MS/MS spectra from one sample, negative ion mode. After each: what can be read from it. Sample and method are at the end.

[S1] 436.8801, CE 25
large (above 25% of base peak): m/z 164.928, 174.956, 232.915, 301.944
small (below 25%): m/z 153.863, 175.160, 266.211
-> Likely inorganic or metal-containing ion. Eluted at 1.3 min.

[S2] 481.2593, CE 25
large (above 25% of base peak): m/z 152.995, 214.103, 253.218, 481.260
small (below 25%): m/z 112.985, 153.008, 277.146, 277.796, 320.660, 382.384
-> Likely formula C22H43O9P ([M-H]-, ion C22H42O9P-). Eluted at 1.3 min.

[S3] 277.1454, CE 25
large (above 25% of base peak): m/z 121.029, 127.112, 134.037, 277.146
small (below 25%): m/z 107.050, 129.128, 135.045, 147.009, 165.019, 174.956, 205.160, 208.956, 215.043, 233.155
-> The ion is C16H21O4-. A better scan would help confirm this. Eluted at 1.3 min.

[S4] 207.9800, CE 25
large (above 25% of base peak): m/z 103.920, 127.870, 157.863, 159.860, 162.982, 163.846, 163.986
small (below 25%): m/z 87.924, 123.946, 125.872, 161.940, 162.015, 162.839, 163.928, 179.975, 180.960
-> Likely inorganic or metal-containing ion. Eluted at 1.3 min.

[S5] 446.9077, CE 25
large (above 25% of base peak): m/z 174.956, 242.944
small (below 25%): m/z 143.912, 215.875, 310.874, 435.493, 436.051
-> Likely inorganic or metal-containing ion. Eluted at 1.3 min.

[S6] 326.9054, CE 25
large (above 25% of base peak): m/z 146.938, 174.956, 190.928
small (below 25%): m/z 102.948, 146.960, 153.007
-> Likely inorganic or metal-containing ion. Eluted at 1.3 min.

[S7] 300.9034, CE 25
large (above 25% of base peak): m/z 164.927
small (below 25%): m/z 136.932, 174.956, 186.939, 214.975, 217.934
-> Likely inorganic or metal-containing ion. Eluted at 1.3 min.

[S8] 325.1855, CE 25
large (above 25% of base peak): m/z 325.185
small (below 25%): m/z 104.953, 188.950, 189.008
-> Tentative composition C18H29O3S-. Eluted at 1.3 min.

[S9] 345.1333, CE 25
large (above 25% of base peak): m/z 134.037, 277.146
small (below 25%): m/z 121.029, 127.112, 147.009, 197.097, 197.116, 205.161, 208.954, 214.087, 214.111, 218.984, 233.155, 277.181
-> Tentatively 2-(2-methylheptoxycarbonyl)benzoic acid, CCCCCC(C)COC(=O)c1ccccc1C(=O)O or a related isomer (C16H22O4, [M-H+HCOONa]-). Class: Benzene and substituted derivatives. This ion alone may not settle the call. Eluted at 1.3 min.

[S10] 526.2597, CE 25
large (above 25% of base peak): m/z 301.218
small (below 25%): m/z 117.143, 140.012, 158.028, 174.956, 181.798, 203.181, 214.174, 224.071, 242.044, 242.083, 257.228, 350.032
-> Assigned ions: 301.218 C20H29O2-, 257.228 C19H29-, 242.083 C14H12NO3-, 242.044 C6H13NO7P-, 224.071 C7H15NO5P-, 140.012 C2H7NO4P-. Likely formula C26H42NO8P ([M-H]-, ion C26H41NO8P-). Class: Glycerophospholipids. Eluted at 1.3 min.
Ranked candidates for C26H42NO8P [M-H]-: CCC=CCC=CCC=CCC=CCC=CCCCC(=O)OCC(COP(=O)(O)OCCN)OC=O (in silico), p=0.07; CCC=CCC=CCC=CCC=CCC=CCCCC(=O)OC(COC=O)COP(=O)(O)OCCN (in silico), p=0.03; other, p=0.90

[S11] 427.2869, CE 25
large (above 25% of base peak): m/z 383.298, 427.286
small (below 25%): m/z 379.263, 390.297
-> Likely formula C27H40O4 ([M-H]-, ion C27H39O4-). Eluted at 1.3 min.
Ranked candidates for C27H40O4 [M-H]-: Comnastin a, CC1CCC2(C)C(CCC3(C)C2CCC3(C)CO)C1(C)Cc1cc(C(=O)O)ccc1O, p=0.07; CC(C)CCCC(C)C1CCC2C3C(=O)C4CC(C)(C(C(=O)O)=CC4=O)C3CCC12C, p=0.03; CC(CCC(=O)O)C1CCC2(C)C3=C(CCC12C)C1(C)CCC(=O)C(C)(C)C1CC3=O, p=0.03; other, p=0.87

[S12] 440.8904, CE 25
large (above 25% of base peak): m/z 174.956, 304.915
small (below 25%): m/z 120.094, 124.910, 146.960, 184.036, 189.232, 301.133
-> Likely inorganic or metal-containing ion. A better scan would help confirm this. Eluted at 1.3 min.

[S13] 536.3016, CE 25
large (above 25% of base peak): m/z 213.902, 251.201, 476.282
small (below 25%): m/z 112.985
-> Tentative composition C25H47NO9P-. A better scan would help confirm this. Eluted at 1.3 min.

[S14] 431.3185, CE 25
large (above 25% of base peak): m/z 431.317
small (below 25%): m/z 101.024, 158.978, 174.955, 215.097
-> Tentative composition C27H43O4-. Eluted at 1.3 min.

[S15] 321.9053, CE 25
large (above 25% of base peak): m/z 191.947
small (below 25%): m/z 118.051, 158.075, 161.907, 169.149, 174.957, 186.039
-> Likely inorganic or metal-containing ion. Eluted at 1.4 min.

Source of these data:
Organism: Homo sapiens
MS platform: ABI Sciex 6600 TripleTOF
Strain: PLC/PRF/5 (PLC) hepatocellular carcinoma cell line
Material: Cultured cells
Genotype: wild type
Sample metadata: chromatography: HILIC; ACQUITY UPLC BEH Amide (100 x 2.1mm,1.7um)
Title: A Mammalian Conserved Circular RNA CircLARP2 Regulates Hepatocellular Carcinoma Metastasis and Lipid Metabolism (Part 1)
